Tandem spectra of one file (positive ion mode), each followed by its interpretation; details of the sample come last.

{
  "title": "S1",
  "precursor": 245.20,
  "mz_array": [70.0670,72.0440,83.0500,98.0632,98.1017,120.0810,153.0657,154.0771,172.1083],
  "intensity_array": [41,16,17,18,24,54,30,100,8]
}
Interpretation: Likely inorganic or metal-containing ion. This scan alone may not settle the call. Retention time: 6.9 min.

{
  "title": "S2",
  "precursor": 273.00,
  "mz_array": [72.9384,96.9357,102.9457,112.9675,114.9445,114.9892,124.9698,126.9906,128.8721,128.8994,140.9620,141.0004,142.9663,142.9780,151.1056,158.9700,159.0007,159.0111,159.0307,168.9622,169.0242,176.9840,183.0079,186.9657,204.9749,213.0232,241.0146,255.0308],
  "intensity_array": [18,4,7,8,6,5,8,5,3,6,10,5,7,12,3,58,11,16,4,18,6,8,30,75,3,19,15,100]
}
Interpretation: Small ions: 169.0242 C6H5N2O4+. Formula: undetermined. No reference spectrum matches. Retention time: 6.9 min.

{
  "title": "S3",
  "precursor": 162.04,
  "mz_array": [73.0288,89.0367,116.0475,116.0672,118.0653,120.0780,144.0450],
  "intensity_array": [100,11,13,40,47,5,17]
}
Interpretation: Small ions: 73.0288 C3H5O2+. Formula: undetermined. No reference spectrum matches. Retention time: 6.9 min.

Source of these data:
Organism or sample type: Mus musculus
Instrument: ABI Sciex 5600 TripleTOF
Treatment: none (chow diet)
Genotype: wild type
Material: serum
This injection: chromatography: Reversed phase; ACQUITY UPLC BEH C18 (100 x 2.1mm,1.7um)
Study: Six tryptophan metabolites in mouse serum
